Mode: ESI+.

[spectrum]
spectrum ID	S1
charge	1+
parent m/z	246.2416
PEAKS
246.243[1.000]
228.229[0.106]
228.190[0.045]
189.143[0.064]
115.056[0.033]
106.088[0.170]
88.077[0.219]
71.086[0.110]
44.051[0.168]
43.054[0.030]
The ion is C14H32NO2+. RT 8124 s.

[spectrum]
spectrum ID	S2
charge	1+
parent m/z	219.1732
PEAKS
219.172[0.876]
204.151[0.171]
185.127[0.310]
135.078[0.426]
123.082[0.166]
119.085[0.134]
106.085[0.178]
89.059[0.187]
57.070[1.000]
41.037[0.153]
Low-mass fragments fit 57.070 C4H9+. Formula: undetermined. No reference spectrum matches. RT 8126 s.

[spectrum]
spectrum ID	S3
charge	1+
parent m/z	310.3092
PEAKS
135.115[0.432]
135.081[0.304]
123.038[0.284]
113.059[0.312]
97.101[1.000] "C7H13+"
97.065[0.412] "C6H9O+"
83.086[0.303] "C6H11+"
71.086[0.342] "C5H11+"
69.069[0.441] "C5H9+"
57.070[0.829] "C4H9+"
A weak lead: FA 20:1 amide, C20H39NO, [M+H]+. RT 8137 s.

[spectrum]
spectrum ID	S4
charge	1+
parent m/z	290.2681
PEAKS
290.266[1.000] "precursor"
255.172[0.080]
242.246[0.533] "C15H32NO+ (CH4O2 lost)"
219.174[0.125]
118.086[0.155] "C5H12NO2+"
74.060[0.162] "C3H8NO+"
68.049[0.095] "C4H6N+"
60.044[0.079] "C2H6NO+"
57.070[0.161] "C4H9+"
56.049[0.121] "C3H6N+"
Ion C16H36NO3+, likely [M+H]+ of C16H35NO3; structure open. RT 8147 s.

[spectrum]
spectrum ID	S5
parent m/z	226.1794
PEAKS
97.099[0.395]
95.085[0.523] "C7H11+"
93.069[0.704] "C7H9+"
91.053[0.681] "C7H7+"
83.085[0.449] "C6H11+"
81.070[0.454] "C6H9+"
71.048[0.406] "C4H7O+"
69.070[1.000] "C5H9+"
55.055[0.802] "C4H7+"
44.013[0.457] "CH2NO+"
Ion C13H24NO2+, likely [M+H]+ of C13H23NO2; structure open. RT 8151 s.

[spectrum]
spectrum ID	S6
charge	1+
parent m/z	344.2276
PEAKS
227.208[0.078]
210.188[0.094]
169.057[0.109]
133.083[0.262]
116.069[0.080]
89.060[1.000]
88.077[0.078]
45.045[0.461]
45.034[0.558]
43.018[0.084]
Low-mass fragments fit 89.060 C4H9O2+, 45.034 C2H5O+, 43.018 C2H3O+. Formula: undetermined. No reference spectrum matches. RT 8153 s.

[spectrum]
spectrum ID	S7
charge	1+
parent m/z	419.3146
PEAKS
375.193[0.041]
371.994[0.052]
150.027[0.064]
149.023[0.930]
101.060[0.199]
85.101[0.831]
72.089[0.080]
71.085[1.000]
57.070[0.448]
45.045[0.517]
Low-mass fragments fit 85.101 C6H13+, 71.085 C5H11+, 57.070 C4H9+. Formula: undetermined. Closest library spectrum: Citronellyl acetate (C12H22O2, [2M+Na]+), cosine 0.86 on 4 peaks; too weak to name it. RT 8153 s.

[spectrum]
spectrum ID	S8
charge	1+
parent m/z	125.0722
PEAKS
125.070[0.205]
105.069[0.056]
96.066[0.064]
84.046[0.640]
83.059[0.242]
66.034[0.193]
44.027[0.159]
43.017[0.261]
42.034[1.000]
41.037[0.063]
Low-mass fragments fit 66.034 C4H4N+, 43.017 C2H3O+, 42.034 C2H4N+. Formula: undetermined. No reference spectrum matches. RT 8163 s.

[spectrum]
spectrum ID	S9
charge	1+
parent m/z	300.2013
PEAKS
282.273[0.038]
238.176[0.063]
215.099[0.156]
189.957[0.048]
177.117[0.059]
133.086[0.415] "C6H13O3+ from *CCOCCOCCO"
107.084[0.090]
89.060[1.000] "C4H9O2+ from *CCOCCO"
84.044[0.050]
45.034[0.714] "C2H5O+"
Likely Hexaethylene glycol, OCCOCCOCCOCCOCCOCCO (C12H26O7, [M+NH4]+). RT 8167 s.
Ranked candidates for C12H26O7 [M+NH4]+: 0.89 Hexaethylene glycol, OCCOCCOCCOCCOCCOCCO; 0.11 none of these

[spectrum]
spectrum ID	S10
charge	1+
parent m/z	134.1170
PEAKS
116.105[0.152]
107.059[0.160]
106.063[0.183]
105.955[0.028]
86.096[1.000] "C5H12N+ (CH4O2 lost)"
64.928[0.182]
Ion formula probably C6H16NO2+. This spectrum alone may not be enough to confirm it. RT 8178 s.

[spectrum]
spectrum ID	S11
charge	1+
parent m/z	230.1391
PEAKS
230.139[1.000] "precursor"
189.114[0.063] "C10H13N4+ (C2H3N lost)"
149.081[0.061] "C7H9N4+ (C5H7N lost)"
148.087[0.103] "C8H10N3+ (C4H6N2 lost)"
124.088[0.164]
107.061[0.142] "C6H7N2+"
97.077[0.058] "C5H9N2+"
82.065[0.124] "C5H8N+"
62.060[0.026]
44.051[0.047] "C2H6N+"
The ion is C12H16N5+. Likely class: Diazines. RT 8181 s.

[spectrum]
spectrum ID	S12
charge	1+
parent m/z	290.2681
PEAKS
290.270[1.000] "precursor"
242.248[0.944] "C15H32NO+ (CH4O2 lost)"
122.081[0.237] "C4H12NO3+"
118.085[0.242] "C5H12NO2+"
100.111[0.089] "C6H14N+"
89.080[0.114]
88.075[0.404] "C4H10NO+"
74.058[0.167]
58.064[0.095] "C3H8N+"
56.050[0.349] "C3H6N+"
Ion C16H36NO3+, likely [M+H]+ of C16H35NO3; structure open. Likely class: Organonitrogen compounds. RT 8184 s.
Ranked candidates for C16H35NO3 [M+H]+: 0.49 N,N-bis(2-hydroxyethyl)dodecan-1-amine oxide, CCCCCCCCCCCC[N+]([O-])(CCO)CCO; 0.51 none of these

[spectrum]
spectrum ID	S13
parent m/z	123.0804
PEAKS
123.081[1.000] "precursor"
81.068[0.372]
81.057[0.342]
79.051[0.202]
68.032[0.176]
67.055[0.292] "C5H7+ (C3H4O lost)"
55.055[0.540] "C4H7+ (C4H4O lost)"
53.039[0.315] "C4H5+ (C4H6O lost)"
43.018[0.557] "C2H3O+ (C6H8 lost)"
41.039[0.579] "C3H5+ (C5H6O lost)"
Ion C8H11O+, likely [M+H]+ of C8H10O; structure open. RT 8190 s.

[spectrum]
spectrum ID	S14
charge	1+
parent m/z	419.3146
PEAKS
297.138[0.085]
150.025[0.157]
149.024[0.765] "C8H5O3+"
117.092[0.062]
85.102[0.700] "C6H13+"
71.086[1.000] "C5H11+"
59.060[0.177]
57.071[0.224] "C4H9+"
45.045[0.360]
40.962[0.104]
Ion formula probably C26H43O4+. This spectrum alone may not be enough to confirm it. RT 8190 s.

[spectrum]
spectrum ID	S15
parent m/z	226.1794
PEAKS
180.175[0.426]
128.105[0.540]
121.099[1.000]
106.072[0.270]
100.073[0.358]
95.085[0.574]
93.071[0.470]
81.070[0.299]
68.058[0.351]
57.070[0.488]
The ion is C13H24NO2+. Some main peaks are unassigned, so the spectrum may be mixed. RT 8201 s.

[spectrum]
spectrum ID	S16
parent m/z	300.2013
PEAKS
283.170[0.086]
255.207[0.032]
211.187[0.037]
210.184[0.251]
192.173[0.067]
177.110[0.073]
133.085[0.365] "C6H13O3+ from *CCOCCOCCO"
123.082[0.066]
89.060[0.897] "C4H9O2+ from *CCOCCO"
45.034[1.000] "C2H5O+"
Likely Hexaethylene glycol, OCCOCCOCCOCCOCCOCCO (C12H26O7, [M+NH4]+). RT 8203 s.
Ranked candidates for C12H26O7 [M+NH4]+: 0.89 Hexaethylene glycol, OCCOCCOCCOCCOCCOCCO; 0.11 none of these

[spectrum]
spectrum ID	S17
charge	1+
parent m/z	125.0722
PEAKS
125.072[0.204] "precursor"
107.059[0.074] "C6H7N2+ (H2O lost)"
97.063[0.050]
84.045[1.000] "C4H6NO+ (C2H3N lost)"
66.036[0.235]
65.038[0.080] "C5H5+ (CH4N2O lost)"
55.054[0.116] "C4H7+ (C2H2N2O lost)"
53.040[0.116] "C4H5+ (C2H4N2O lost)"
44.013[0.035]
42.034[0.616] "C2H4N+ (C4H5NO lost)"
Ion formula probably C6H9N2O+. RT 8205 s.

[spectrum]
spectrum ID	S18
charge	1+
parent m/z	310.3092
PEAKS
149.131[0.373]
114.090[0.687]
109.102[0.482] "C8H13+"
97.101[0.641] "C7H13+"
83.086[0.805] "C6H11+"
81.070[0.709] "C6H9+"
69.070[0.497] "C5H9+"
57.071[1.000] "C4H9+"
57.033[0.420] "C3H5O+"
55.054[0.843] "C4H7+"
Ion C20H40NO+, likely [M+H]+ of C20H39NO; structure open. RT 8211 s.

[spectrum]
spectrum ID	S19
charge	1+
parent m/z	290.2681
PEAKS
290.268[0.857] "precursor"
242.247[1.000] "C15H32NO+ (CH4O2 lost)"
192.110[0.041]
136.879[0.047]
122.080[0.150] "C4H12NO3+"
118.085[0.109] "C5H12NO2+"
83.085[0.094] "C6H11+"
74.060[0.054] "C3H8NO+"
58.064[0.066] "C3H8N+"
57.069[0.085] "C4H9+"
Tentatively N,N-bis(2-hydroxyethyl)dodecan-1-amine oxide, CCCCCCCCCCCC[N+]([O-])(CCO)CCO or a related isomer (C16H35NO3, [M+H]+). Likely class: Organonitrogen compounds. RT 8219 s.
Ranked candidates for C16H35NO3 [M+H]+: 0.35 N,N-bis(2-hydroxyethyl)dodecan-1-amine oxide, CCCCCCCCCCCC[N+]([O-])(CCO)CCO; 0.65 none of these

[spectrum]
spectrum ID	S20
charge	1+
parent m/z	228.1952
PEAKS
210.186[0.145] "C13H24NO+ (H2O lost)"
131.087[0.205]
111.080[0.149] "C7H11O+"
97.100[0.164] "C7H13+"
95.084[0.226]
85.027[0.144] "C4H5O2+"
84.080[0.156] "C5H10N+"
81.070[0.224] "C6H9+"
69.069[0.186] "C5H9+"
67.054[1.000] "C5H7+"
Tentatively 13-aminotridec-7-enoic acid, NCCCCCC=CCCCCCC(=O)O or a related isomer (C13H25NO2, [M+H]+). RT 8219 s.
Ranked candidates for C13H25NO2 [M+H]+: 0.57 13-aminotridec-7-enoic acid, NCCCCCC=CCCCCCC(=O)O; 0.43 none of these

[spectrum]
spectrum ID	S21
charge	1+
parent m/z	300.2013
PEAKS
283.211[0.045]
283.173[0.118]
258.134[0.114]
255.253[0.056]
210.180[0.108]
177.111[0.077]
133.085[0.485] "C6H13O3+ from *CCOCCOCCO"
89.060[1.000] "C4H9O2+ from *CCOCCO"
79.053[0.059]
45.034[0.843] "C2H5O+"
Likely Hexaethylene glycol, OCCOCCOCCOCCOCCOCCO (C12H26O7, [M+NH4]+). RT 8234 s.
Ranked candidates for C12H26O7 [M+NH4]+: 0.90 Hexaethylene glycol, OCCOCCOCCOCCOCCOCCO; 0.10 none of these

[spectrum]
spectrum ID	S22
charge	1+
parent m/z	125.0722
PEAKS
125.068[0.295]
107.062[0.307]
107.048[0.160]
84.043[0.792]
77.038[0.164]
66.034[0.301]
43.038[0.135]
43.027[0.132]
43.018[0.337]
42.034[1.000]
Neutral losses: H2O to 107.062. Low-mass fragments fit 66.034 C4H4N+, 43.018 C2H3O+, 42.034 C2H4N+. Formula: undetermined. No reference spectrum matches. RT 8242 s.

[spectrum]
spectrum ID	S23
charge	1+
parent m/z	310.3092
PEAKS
234.051[0.411]
153.130[0.639]
128.105[0.404]
111.118[0.392] "C8H15+"
109.101[0.423] "C8H13+"
83.086[0.887] "C6H11+"
81.069[0.421] "C6H9+"
69.069[1.000] "C5H9+"
57.069[0.524] "C4H9+"
43.055[0.373] "C3H7+"
A weak lead: FA 20:1 amide, C20H39NO, [M+H]+. RT 8249 s.

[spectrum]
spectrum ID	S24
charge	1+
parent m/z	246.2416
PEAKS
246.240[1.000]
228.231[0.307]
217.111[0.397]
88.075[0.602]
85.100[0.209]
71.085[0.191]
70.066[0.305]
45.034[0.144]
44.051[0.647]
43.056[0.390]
Neutral losses: H2O to 228.231. Low-mass fragments fit 88.075 C4H10NO+, 85.100 C6H13+, 71.085 C5H11+, 45.034 C2H5O+. Formula: undetermined. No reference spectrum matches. RT 8251 s.

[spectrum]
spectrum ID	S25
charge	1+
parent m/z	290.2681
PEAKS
290.268[1.000] "precursor"
242.247[0.958] "C15H32NO+ (CH4O2 lost)"
207.143[0.073]
122.078[0.082]
118.086[0.149] "C5H12NO2+"
74.060[0.129] "C3H8NO+"
57.069[0.205] "C4H9+"
43.056[0.254]
43.037[0.125]
43.018[0.072] "C2H3O+"
Ion C16H36NO3+, likely [M+H]+ of C16H35NO3; structure open. RT 8253 s.

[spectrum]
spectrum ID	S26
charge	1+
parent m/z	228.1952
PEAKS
123.116[0.233] "C9H15+"
111.081[0.448] "C7H11O+"
109.100[0.418] "C8H13+"
108.090[0.234]
97.103[0.302]
95.086[1.000] "C7H11+"
83.087[0.195]
79.053[0.262] "C6H7+"
69.069[0.188]
60.045[0.188] "C2H6NO+"
Ion C13H26NO2+, likely [M+H]+ of C13H25NO2; structure open. RT 8256 s.

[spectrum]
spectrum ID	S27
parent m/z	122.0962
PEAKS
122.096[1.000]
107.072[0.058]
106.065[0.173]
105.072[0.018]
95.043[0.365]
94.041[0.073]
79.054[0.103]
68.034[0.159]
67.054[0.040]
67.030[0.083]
Ion C8H12N+, likely [M+H]+ of C8H11N; structure open. RT 8260 s.

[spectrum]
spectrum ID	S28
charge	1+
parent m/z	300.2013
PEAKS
256.155[0.059]
227.208[0.059]
160.115[0.100]
151.095[0.089]
133.086[0.280] "C6H13O3+ from *CCOCCOCCO"
115.037[0.063]
105.071[0.116] "C8H9+"
89.060[1.000] "C4H9O2+ from *CCOCCO"
59.062[0.107]
45.034[0.836] "C2H5O+"
Likely Hexaethylene glycol, OCCOCCOCCOCCOCCOCCO (C12H26O7, [M+NH4]+). RT 8274 s.
Ranked candidates for C12H26O7 [M+NH4]+: 0.88 Hexaethylene glycol, OCCOCCOCCOCCOCCOCCO; 0.12 none of these

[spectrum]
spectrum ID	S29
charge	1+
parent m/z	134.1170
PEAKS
116.109[0.129]
107.057[0.085]
86.096[1.000] "C5H12N+ (CH4O2 lost)"
70.065[0.095] "C4H8N+ (C2H8O2 lost)"
64.927[0.327]
45.059[0.017]
45.035[0.347] "C2H5O+ (C4H11NO lost)"
44.050[0.140] "C2H6N+ (C4H10O2 lost)"
Ion C6H16NO2+, likely [M+H]+ of C6H15NO2; structure open. RT 8281 s.

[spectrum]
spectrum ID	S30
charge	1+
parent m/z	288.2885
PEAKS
288.288[1.000] "precursor"
270.275[0.103]
106.084[0.286]
102.052[0.056]
88.075[0.284]
85.101[0.142] "C6H13+"
57.070[0.120] "C4H9+"
44.050[0.130]
43.054[0.264] "C3H7+"
43.017[0.066] "C2H3O+"
The ion is C17H38NO2+. RT 8285 s.

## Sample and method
Species: Homo sapiens
Mass spectrometer: 6545 Q-TOF LC/MS
Title: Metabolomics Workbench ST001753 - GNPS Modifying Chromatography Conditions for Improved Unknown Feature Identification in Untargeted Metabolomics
